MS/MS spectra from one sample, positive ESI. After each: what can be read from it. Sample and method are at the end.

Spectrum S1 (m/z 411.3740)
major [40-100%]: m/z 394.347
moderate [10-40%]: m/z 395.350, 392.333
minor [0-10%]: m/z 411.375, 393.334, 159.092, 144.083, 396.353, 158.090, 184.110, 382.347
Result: Ion C28H47N2+, likely [M+H]+ of C28H46N2; structure open. Class: Indoles and derivatives. This scan alone may not settle the call. RT 527 s.
Chance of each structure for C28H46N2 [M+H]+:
- 1-heptadecyl-2,3,4,9-tetrahydro-1H-pyrido[3,4-b]indole, CCCCCCCCCCCCCCCCCC1NCCc2c1[nH]c1ccccc21 0.41
- CCCCCCCCCCCCCCCCC1(C)NCCc2c1[nH]c1ccccc21 (in silico) 0.03
- none of these 0.56
Annotated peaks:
- 411.375 C28H47N2+ (precursor)
- 394.347 C28H44N+
- 159.092 C10H11N2+

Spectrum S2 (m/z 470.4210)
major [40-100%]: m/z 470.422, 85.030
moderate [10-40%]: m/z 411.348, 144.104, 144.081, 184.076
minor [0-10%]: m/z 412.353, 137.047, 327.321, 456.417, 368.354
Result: Composition C28H56NO4+; not identified further. This scan alone may not settle the call. RT 538 s.

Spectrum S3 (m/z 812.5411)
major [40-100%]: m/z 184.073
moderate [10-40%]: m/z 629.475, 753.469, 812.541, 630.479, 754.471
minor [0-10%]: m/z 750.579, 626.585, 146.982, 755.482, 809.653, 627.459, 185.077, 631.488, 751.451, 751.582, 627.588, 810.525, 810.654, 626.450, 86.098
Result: Ion formula probably C42H80NNaO10P+. Class: Glycerophospholipids. RT 542 s.
Annotated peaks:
- 812.541 C42H80NNaO10P+ (precursor)
- 755.482 C39H73NaO10P+
- 753.469 C39H71NaO10P+
- 631.488 C39H68O4P+
- 627.588 C39H80O3P+
- 626.585 C40H77NNaO2+
- 146.982 C2H5NaO4P+

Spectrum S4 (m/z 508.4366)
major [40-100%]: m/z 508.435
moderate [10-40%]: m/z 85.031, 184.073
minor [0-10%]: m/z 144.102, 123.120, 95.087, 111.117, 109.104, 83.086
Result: Small ions: 144.102 C7H14NO2+, 111.117 C8H15+. RT 543 s.

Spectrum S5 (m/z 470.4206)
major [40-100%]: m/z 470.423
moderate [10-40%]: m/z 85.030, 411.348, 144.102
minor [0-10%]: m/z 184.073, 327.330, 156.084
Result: Composition C28H56NO4+; not identified further. This scan alone may not settle the call. RT 547 s.

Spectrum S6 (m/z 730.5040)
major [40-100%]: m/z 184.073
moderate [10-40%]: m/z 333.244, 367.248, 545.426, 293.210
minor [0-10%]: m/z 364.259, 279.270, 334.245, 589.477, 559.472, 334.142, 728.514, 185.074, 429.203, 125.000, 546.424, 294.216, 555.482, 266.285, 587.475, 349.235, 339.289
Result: Ion formula probably C39H73NO9P+. RT 561 s.
Annotated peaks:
- 589.477 C37H66O3P+
- 559.472 C36H63O4+
- 545.426 C37H55NO2+•
- 429.203 C21H34O7P+
- 367.248 C21H35O5+
- 334.142 C14H25NO6P+
- 333.244 C21H33O3+
- 279.270 C19H35O+
- 125.000 C2H6O4P+

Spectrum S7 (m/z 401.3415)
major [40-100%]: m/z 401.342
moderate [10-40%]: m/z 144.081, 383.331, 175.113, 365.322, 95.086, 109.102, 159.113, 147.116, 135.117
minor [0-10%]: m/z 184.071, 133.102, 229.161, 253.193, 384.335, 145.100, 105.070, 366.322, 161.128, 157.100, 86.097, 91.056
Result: Neutral losses: H2O to 383.331. Small ions: 159.113 C7H15N2O2+, 144.081 C10H10N+, 135.117 C10H15+, 133.102 C10H13+, 109.102 C8H13+, 105.070 C8H9+, 95.086 C7H11+, 86.097 C5H12N+. RT 564 s.

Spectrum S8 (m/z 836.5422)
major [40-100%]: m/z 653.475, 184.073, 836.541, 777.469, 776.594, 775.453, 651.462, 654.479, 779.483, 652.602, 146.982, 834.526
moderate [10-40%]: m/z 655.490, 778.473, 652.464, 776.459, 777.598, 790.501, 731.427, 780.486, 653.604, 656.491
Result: Neutral losses: C2H6O to 790.501, C3H9N to 777.469. RT 569 s.

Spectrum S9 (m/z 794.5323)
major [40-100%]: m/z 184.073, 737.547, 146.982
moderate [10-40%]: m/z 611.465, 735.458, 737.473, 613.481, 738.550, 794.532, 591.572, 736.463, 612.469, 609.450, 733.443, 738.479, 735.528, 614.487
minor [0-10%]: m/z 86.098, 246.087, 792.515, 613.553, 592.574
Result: Ion formula probably C42H78NNaO9P+. Class: Glycerophospholipids. RT 569 s.
Annotated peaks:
- 794.532 C42H78NNaO9P+ (precursor)
- 738.479 C39H72NaO9P+•
- 737.473 C39H71NaO9P+
- 735.458 C39H69NaO9P+
- 613.553 C39H74NaO3+
- 246.087 C8H18NNaO4P+
- 146.982 C2H5NaO4P+
- 86.098 C5H12N+

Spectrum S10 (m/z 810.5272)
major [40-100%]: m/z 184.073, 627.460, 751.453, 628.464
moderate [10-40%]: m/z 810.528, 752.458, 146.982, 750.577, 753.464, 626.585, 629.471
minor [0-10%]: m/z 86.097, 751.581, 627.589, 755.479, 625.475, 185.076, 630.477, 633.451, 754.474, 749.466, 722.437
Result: Ion formula probably C44H77NO10P+. This scan alone may not settle the call. RT 570 s.
Annotated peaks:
- 810.528 C44H77NO10P+ (precursor)
- 751.453 C41H68O10P+
- 629.471 C39H66O4P+
- 627.460 C32H68O9P+
- 625.475 C40H66O3P+
- 86.097 C5H12N+

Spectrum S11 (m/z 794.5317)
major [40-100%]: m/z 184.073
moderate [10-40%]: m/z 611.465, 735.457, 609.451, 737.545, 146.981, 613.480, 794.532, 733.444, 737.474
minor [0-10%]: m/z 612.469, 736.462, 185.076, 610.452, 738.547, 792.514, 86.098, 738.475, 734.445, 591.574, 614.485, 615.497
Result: Ion formula probably C42H78NNaO9P+. This scan alone may not settle the call. RT 571 s.
Annotated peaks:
- 794.532 C42H78NNaO9P+ (precursor)
- 737.474 C39H71NaO9P+
- 735.457 C39H69NaO9P+
- 591.574 C39H75O3+
- 146.981 C2H5NaO4P+

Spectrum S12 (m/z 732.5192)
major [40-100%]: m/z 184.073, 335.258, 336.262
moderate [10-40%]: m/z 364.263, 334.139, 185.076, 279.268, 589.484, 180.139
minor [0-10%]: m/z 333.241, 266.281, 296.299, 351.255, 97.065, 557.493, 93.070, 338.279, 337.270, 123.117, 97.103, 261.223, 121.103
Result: Ion C39H75NO9P+, likely [M+H]+ of C39H74NO9P; structure open. RT 583 s.
Annotated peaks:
- 589.484 C37H65O5+
- 557.493 C37H65O3+
- 351.255 C21H35O4+
- 335.258 C21H35O3+
- 279.268 C19H35O+
- 180.139 C11H18NO+
- 123.117 C9H15+
- 97.065 C6H9O+
- 93.070 C7H9+

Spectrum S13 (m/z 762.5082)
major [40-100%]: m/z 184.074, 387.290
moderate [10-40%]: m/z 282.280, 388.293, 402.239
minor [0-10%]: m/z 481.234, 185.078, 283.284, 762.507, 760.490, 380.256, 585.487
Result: Ion formula probably C43H73NO8P+. RT 591 s.
Annotated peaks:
- 762.507 C43H73NO8P+ (precursor)
- 481.234 C25H38O7P+
- 387.290 C25H39O3+
- 282.280 C18H36NO+

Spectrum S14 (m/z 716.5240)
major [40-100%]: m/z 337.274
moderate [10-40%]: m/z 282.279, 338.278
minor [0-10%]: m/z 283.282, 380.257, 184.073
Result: [M+H]+ of C39H74NO8P; a weak lead is CCCCCC=CCC=CCCCCCCCC(=O)OCC(O)COP(=O)(O)OCCNC(=O)CCCCCCCCCCCCCCC or something close to it. RT 593 s.
Chance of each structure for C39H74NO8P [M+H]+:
- CCCCCC=CCC=CCCCCCCCC(=O)OCC(O)COP(=O)(O)OCCNC(=O)CCCCCCCCCCCCCCC 0.63
- CCCCCC=CCC=CCCCCCCCC(=O)OC(CO)COP(=O)(O)OC(CN)C(=O)CCCCCCCCCCCCCCC 0.05
- none of these 0.32
Annotated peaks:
- 337.274 C21H37O3+
- 282.279 C18H36NO+

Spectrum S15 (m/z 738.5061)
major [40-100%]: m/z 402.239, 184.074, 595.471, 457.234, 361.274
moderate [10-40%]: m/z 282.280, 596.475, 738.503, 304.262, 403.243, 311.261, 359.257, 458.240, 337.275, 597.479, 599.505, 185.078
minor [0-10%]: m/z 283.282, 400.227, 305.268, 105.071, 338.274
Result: Ion formula probably C39H74NNaO8P+. RT 597 s.
Annotated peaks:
- 738.503 C39H74NNaO8P+ (precursor)
- 402.239 C18H38NNaO5P+
- 361.274 C23H37O3+
- 359.257 C21H36NaO3+
- 337.275 C21H37O3+
- 311.261 C22H33N+•
- 305.268 C17H37O4+
- 304.262 C18H35NNaO+
- 282.280 C18H36NO+
- 105.071 C8H9+

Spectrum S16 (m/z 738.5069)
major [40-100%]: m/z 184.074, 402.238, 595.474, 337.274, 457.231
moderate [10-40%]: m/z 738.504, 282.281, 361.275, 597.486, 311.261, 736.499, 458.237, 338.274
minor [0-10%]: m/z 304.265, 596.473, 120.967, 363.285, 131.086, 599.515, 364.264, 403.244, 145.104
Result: Ion formula probably C41H73NO8P+. RT 599 s.
Annotated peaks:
- 364.264 C25H34NO+
- 361.275 C23H37O3+
- 337.274 C21H37O3+
- 311.261 C22H33N+•
- 304.265 C20H34NO+
- 282.281 C18H36NO+
- 131.086 C10H11+

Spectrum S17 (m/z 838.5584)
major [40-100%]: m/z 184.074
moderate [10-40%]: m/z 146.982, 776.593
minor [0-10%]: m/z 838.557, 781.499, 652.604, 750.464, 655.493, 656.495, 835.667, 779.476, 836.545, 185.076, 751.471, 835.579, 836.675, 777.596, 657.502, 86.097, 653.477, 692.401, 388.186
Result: Likely the lipid PC 38:6;O2 (C46H80NO10P, [M+H]+). RT 602 s.
Annotated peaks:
- 838.557 C46H81NO10P+ (precursor)
- 657.502 C41H70O4P+
- 652.604 C44H78NO2+
- 86.097 C5H12N+

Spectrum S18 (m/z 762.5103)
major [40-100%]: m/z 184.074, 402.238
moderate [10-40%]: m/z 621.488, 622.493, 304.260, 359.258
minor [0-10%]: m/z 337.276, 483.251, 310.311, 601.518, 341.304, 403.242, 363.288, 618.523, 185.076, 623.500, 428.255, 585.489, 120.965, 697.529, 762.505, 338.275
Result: Ion formula probably C43H73NO8P+. RT 606 s.
Annotated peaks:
- 762.505 C43H73NO8P+ (precursor)
- 601.518 C39H69O4+
- 585.489 C38H65O4+
- 483.251 C25H40O7P+
- 359.258 C23H35O3+
- 310.311 C20H40NO+

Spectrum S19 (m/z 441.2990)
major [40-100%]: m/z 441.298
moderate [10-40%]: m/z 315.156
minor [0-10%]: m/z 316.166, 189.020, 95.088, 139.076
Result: Composition C26H42NaO4+; not identified further. This scan alone may not settle the call. RT 610 s.

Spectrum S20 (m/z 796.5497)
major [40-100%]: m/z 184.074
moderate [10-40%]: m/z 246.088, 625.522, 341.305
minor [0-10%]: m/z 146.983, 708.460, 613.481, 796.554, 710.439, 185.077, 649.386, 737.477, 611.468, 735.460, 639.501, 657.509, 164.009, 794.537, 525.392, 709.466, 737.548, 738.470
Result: Likely the lipid PC 36:5;O (C44H78NO9P, [M+H]+). RT 612 s.
Annotated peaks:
- 796.554 C44H79NO9P+ (precursor)
- 737.477 C41H70O9P+
- 710.439 C38H65NO9P+
- 708.460 C39H67NO8P+
- 639.501 C41H67O5+
- 625.522 C41H69O4+
- 613.481 C32H70O8P+
- 341.305 C21H41O3+

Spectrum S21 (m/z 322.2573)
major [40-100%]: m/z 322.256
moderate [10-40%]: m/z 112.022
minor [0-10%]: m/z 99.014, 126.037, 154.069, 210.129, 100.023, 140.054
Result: Ion C20H36NS+, likely [M+H]+ of C20H35NS; structure open. RT 616 s.
Chance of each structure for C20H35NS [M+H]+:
- CCCCCCCCC=CCCCCCCCc1nccs1 (in silico) 0.20
- none of these 0.80
Annotated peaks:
- 322.256 C20H36NS+ (precursor)
- 154.069 C8H12NS+
- 140.054 C7H10NS+
- 126.037 C6H8NS+
- 112.022 C5H6NS+

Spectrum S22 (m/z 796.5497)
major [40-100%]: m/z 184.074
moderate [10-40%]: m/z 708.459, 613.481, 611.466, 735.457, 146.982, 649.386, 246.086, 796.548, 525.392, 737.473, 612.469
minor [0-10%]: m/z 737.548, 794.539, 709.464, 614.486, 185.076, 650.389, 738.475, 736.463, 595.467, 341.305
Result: Ion C44H79NO9P+, likely [M+H]+ of C44H78NO9P; structure open. Class: Glycerophospholipids. RT 618 s.
Annotated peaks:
- 796.548 C44H79NO9P+ (precursor)
- 738.475 C40H69NO9P+
- 737.548 C43H78O7P+
- 708.459 C39H67NO8P+
- 613.481 C32H70O8P+
- 612.469 C39H65O3P+•
- 525.392 C27H58O7P+
- 341.305 C21H41O3+

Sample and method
Source given for the study: food metagenome
Acquired on: maXis
Preparation in this study: Ethanol extraction (FoodOmics protocol); C18 reversed-phase UHPLC; Bruker maXis Impact qTOF, positive polarity, MS and MS/MS.
Method: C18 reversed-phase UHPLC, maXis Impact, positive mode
Extract: ethanol
Material: beef
Project: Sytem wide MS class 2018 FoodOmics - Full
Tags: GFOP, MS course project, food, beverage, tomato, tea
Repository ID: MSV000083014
